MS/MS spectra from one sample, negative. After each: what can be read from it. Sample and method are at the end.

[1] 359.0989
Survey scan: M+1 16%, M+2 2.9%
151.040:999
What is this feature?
Ion formula probably C15H19O10-. (p = 0.83). It comes off at 1.0 min. Collision energy 30.
Possible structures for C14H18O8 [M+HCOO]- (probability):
- 0.14 COC(=O)c1ccc(OC2OC(CO)C(O)C(O)C2O)cc1
- 0.03 COC(=O)c1ccccc1OC1OC(CO)C(O)C(O)C1O
- 0.83 something else

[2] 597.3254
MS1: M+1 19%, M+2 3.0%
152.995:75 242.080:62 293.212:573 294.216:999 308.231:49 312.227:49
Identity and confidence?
Ion formula probably C27H51NO11P-. What was isolated is the M+1 isotope of that ion. It comes off at 1.0 min. Collision energy 30.

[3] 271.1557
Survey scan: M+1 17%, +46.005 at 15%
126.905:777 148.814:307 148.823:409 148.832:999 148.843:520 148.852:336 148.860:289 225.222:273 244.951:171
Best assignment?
Ion formula probably C14H23O5-. A better scan would help confirm this. Some main peaks are unassigned, so the spectrum may be mixed. It comes off at 0.9 min. Collision energy 30.

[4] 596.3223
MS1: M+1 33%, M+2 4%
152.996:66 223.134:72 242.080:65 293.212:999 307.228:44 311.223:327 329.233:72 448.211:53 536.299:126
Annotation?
Neutral losses: C2H4O2 to 536.299. Peaks explained: 536.299 C25H47NO9P-, 311.223 C18H31O4-, 293.212 C18H29O3-, 223.134 C13H19O3-. Tentatively the lipid LPC 18:2;O2 (C26H50NO9P, [M+HCOO]-). (p = 0.76). It comes off at 1.0 min. Collision energy 30.

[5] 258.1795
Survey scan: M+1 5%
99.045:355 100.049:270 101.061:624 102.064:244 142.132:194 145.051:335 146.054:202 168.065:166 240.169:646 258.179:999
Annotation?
Neutral losses: H2O to 240.169. Composition C14H25O4-; not identified further. What was isolated is the M+1 isotope of that ion. It comes off at 1.1 min. Collision energy 30.

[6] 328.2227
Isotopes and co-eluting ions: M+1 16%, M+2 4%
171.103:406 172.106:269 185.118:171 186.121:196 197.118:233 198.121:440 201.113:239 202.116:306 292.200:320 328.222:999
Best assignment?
Neutral losses: 2 H2O to 292.200. Composition C18H31O5-; not identified further. What was isolated is the M+1 isotope of that ion. It comes off at 1.0 min. Collision energy 30.

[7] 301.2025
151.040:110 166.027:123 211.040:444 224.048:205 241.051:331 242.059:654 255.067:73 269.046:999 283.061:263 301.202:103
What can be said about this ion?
Ion formula probably C16H29O5-. A better scan would help confirm this. The spectrum may be mixed. It comes off at 0.9 min. Collision energy 30.

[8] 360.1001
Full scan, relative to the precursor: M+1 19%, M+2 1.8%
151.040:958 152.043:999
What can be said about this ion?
Composition C15H19O10-; not identified further. What was isolated is the M+1 isotope of that ion. It comes off at 0.7 min. Collision energy 30.

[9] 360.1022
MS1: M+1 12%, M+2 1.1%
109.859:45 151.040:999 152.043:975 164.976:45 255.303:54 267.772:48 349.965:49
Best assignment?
Likely formula C14H18O8 ([M+HCOO]-, ion C15H19O10-). What was isolated is the M+1 isotope of that ion. (p = 0.92). It comes off at 0.9 min. Collision energy 30.

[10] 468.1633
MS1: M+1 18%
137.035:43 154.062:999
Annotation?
Formula candidates: C20H26N3O10- (70% of fragment height). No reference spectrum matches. It comes off at 0.9 min. Collision energy 30.

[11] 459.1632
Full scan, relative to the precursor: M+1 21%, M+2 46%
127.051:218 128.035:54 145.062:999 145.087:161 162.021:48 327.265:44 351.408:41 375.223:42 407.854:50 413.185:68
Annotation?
Formula candidates: C20H31N2O6S2- (69% of fragment height). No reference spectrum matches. It comes off at 0.9 min. Collision energy 30.

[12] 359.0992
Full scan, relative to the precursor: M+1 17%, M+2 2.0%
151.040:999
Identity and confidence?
Tentatively COC(=O)c1ccc(OC2OC(CO)C(O)C(O)C2O)cc1 or a related isomer (C14H18O8, [M+HCOO]-). Likely class: Organooxygen compounds. (p = 0.66). It comes off at 0.9 min. Collision energy 30.
Possible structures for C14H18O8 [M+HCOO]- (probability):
- 0.66 COC(=O)c1ccc(OC2OC(CO)C(O)C(O)C2O)cc1
- 0.34 something else

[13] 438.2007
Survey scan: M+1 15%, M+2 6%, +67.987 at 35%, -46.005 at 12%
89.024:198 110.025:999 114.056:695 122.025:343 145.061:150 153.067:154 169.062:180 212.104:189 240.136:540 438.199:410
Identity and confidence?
Fragment formulas: 240.136 C11H18N3O3-, 122.025 C6H4NO2-, 114.056 C5H8NO2-, 110.025 C5H4NO2-. Ion formula probably C19H28N5O7-. (p = 0.81). It comes off at 0.7 min. Collision energy 30.

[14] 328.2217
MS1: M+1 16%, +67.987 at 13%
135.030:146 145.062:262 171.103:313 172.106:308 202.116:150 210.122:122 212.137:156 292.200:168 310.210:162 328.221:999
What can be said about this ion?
Neutral losses: H2O to 310.210, 2 H2O to 292.200. Composition C18H31O5-; not identified further. What was isolated is the M+1 isotope of that ion. It comes off at 0.8 min. Collision energy 30.

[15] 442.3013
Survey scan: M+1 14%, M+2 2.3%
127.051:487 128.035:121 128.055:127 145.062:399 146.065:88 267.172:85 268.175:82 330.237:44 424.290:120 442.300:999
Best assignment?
Neutral losses: H2O to 424.290. Likely formula C23H42N2O6 ([M-H]-, ion C23H41N2O6-). Likely class: Carboxylic acids and derivatives. What was isolated is the M+1 isotope of that ion. (p = 0.93). It comes off at 1.0 min. Collision energy 30.

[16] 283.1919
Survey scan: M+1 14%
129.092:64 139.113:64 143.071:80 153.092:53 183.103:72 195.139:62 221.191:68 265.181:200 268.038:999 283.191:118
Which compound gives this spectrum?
Neutral losses: H2O to 265.181. Fragment formulas: 265.181 C16H25O3-, 183.103 C10H15O3-, 143.071 C7H11O3-. Composition C16H27O4-; not identified further. Some main peaks are unassigned, so the spectrum may be mixed. It comes off at 1.1 min. Collision energy 30.

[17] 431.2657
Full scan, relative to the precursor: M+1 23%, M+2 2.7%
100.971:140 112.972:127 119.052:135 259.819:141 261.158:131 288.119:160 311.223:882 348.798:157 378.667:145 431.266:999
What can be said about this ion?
Ion formula probably C22H39O8-. It comes off at 1.0 min. Collision energy 30.

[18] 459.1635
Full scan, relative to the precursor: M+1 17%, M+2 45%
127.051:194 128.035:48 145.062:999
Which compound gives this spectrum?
Formula candidates: C19H27N2O11- (100% of fragment height). If right, neutral C19H28N2O11, [M-H]-. Assuming C19H27N2O11-: main product ions: 145.062 C5H9N2O3-, 128.035 C5H6NO3-, 127.051 C5H7N2O2-. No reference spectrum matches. It comes off at 0.8 min. Collision energy 30.

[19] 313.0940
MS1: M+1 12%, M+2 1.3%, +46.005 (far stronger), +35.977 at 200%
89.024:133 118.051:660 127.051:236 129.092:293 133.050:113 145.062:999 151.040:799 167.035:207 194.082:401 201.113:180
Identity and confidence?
Neutral losses: C6H10O4 to 167.035, C6H10O5 to 151.040. Composition C14H17O8-; not identified further. Another ion of the same compound would help confirm this. Some main peaks are unassigned, so the spectrum may be mixed. It comes off at 0.8 min. Collision energy 30.

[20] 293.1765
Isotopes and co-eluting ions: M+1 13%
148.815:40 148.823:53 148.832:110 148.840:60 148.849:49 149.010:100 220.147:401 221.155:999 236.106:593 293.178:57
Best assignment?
Likely formula C17H26O4 ([M-H]-, ion C17H25O4-). A better scan would help confirm this. (p = 0.92). It comes off at 0.9 min. Collision energy 30.
Possible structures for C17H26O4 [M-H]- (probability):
- 0.33 CC(C)(C)C1=CC(O)(CCC(=O)O)C=C(C(C)(C)C)C1=O
- 0.04 CCOC(=O)C1=CC(O)(C(C)(C)C)C(=O)C(C(C)(C)C)=C1
- 0.04 (3,5-ditert-butyl-4-hydroxyphenyl) 3-hydroxypropanoate, CC(C)(C)c1cc(OC(=O)CCO)cc(C(C)(C)C)c1O
- 0.59 something else

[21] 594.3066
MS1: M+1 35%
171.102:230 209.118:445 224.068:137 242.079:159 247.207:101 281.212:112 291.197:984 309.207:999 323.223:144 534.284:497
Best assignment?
Neutral losses: C2H4O2 to 534.284. Ion formula probably C27H49NO11P-. Another ion of the same compound would help confirm this. (p = 0.77). It comes off at 1.0 min. Collision energy 30.

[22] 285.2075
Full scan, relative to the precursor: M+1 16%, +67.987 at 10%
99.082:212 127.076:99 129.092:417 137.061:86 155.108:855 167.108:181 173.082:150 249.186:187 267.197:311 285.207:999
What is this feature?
Neutral losses: H2O to 267.197, 2 H2O to 249.186. Peaks explained: 267.197 C16H27O3-, 155.108 C9H15O2-, 129.092 C7H13O2-, 99.082 C6H11O-. Tentatively the lipid FA 16:1;O2 (C16H30O4, [M-H]-). (p = 0.51). It comes off at 1.1 min. Collision energy 30.

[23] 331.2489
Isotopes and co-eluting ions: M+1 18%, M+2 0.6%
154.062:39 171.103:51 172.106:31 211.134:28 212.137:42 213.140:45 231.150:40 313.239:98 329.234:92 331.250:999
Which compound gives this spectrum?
Neutral losses: H2O to 313.239. Assigned ions: 313.239 C18H33O4-, 171.103 C9H15O3-. Likely formula C18H36O5 ([M-H]-, ion C18H35O5-). It comes off at 0.8 min. Collision energy 30.

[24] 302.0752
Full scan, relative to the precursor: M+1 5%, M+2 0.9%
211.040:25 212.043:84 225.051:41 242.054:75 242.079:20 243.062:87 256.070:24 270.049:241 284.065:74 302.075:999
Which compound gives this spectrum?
Neutral losses: H2O to 284.065, CH4O to 270.049, CH2O2 to 256.070, C2H4O2 to 242.054. Ion formula probably C16H13O6-. What was isolated is the M+1 isotope of that ion. It comes off at 0.9 min. Collision energy 30.

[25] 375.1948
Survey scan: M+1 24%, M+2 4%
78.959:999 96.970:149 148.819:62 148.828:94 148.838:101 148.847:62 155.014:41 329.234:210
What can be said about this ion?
Peaks explained: 96.970 H2O4P-, 78.959 O3P-. Likely formula C18H33O6P ([M-H]-, ion C18H32O6P-). (p = 0.88). It comes off at 1.0 min. Collision energy 30.

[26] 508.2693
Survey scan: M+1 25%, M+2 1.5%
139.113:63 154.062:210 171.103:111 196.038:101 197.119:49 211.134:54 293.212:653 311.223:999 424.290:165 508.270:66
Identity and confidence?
Fragment formulas: 311.223 C18H31O4-, 293.212 C18H29O3-. Tentatively the lipid LPE 18:2;O2 (C23H44NO9P, [M-H]-). (p = 0.64). It comes off at 0.9 min. Collision energy 30.

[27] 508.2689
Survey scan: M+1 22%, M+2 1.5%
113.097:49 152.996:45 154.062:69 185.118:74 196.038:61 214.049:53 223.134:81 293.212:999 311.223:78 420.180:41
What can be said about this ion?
Tentatively the lipid LPE 18:2;O2 (C23H44NO9P, [M-H]-). A better scan would help confirm this. (p = 0.61). It comes off at 1.0 min. Collision energy 30.

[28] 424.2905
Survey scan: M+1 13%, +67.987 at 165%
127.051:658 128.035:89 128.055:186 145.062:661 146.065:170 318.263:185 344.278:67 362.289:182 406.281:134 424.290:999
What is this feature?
Neutral losses: H2O to 406.281. Likely formula C23H40N2O5 ([M-H]-, ion C23H39N2O5-). What was isolated is the M+1 isotope of that ion. (p = 0.92). It comes off at 1.0 min. Collision energy 30.

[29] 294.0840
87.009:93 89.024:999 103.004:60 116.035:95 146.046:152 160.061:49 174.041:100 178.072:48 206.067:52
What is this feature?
Main product ions: 174.041 C6H8NO5-, 146.046 C5H8NO4-, 89.024 C3H5O3-. Likely formula C10H17NO9 ([M-H]-, ion C10H16NO9-). (p = 0.79) The spectrum may be mixed. It comes off at 0.7 min. Collision energy 30.

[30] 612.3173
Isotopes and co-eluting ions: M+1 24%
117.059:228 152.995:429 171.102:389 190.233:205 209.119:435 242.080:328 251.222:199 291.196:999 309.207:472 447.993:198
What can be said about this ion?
Main product ions: 309.207 C18H29O4-, 291.196 C18H27O3-, 209.119 C12H17O3-. Ion formula probably C27H51NO12P-. (p = 0.79). It comes off at 0.9 min. Collision energy 30.

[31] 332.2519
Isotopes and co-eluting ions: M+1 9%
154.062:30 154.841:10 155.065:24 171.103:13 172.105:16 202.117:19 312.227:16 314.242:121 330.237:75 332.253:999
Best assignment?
Neutral losses: H2O to 314.242. Composition C18H35O5-; not identified further. What was isolated is the M+1 isotope of that ion. It comes off at 1.0 min. Collision energy 30.

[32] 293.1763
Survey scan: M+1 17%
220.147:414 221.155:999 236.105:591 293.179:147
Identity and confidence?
Tentatively CC(C)(C)C1=CC(O)(CCC(=O)O)C=C(C(C)(C)C)C1=O or a related isomer (C17H26O4, [M-H]-). (p = 0.52). It comes off at 1.1 min. Collision energy 30.
Possible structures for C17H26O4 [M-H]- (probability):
- 0.34 CC(C)(C)C1=CC(O)(CCC(=O)O)C=C(C(C)(C)C)C1=O
- 0.10 2-(3,5-ditert-butyl-4-hydroxyphenoxy)propanoic acid, CC(Oc1cc(C(C)(C)C)c(O)c(C(C)(C)C)c1)C(=O)O
- 0.56 something else

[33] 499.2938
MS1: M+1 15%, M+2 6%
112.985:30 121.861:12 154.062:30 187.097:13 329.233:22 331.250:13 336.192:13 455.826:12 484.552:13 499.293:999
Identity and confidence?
Ion formula probably C26H44NO6S-. What was isolated is the M+1 isotope of that ion. It comes off at 1.0 min. Collision energy 30.

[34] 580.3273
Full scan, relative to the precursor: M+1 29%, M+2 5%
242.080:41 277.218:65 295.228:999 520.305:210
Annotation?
Neutral losses: C2H4O2 to 520.305. Fragment formulas: 520.305 C25H47NO8P-, 295.228 C18H31O3-. Tentatively the lipid LPC 18:2;O (C26H50NO8P, [M+HCOO]-). (p = 0.95). It comes off at 1.0 min. Collision energy 30.

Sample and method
Species: Helicoverpa armigera
Acquired on: Thermo Fusion Tribrid Orbitrap
Run details: method: negative mode; treatment: artificial diet with rCanPI-7 protease inhibitor; medium: artificial diet; material: whole larvae; time: late response (48 h); chromatography: Reversed phase; ACQUITY UPLC HSS T3 (100 x 2.1mm,1.8um)
Data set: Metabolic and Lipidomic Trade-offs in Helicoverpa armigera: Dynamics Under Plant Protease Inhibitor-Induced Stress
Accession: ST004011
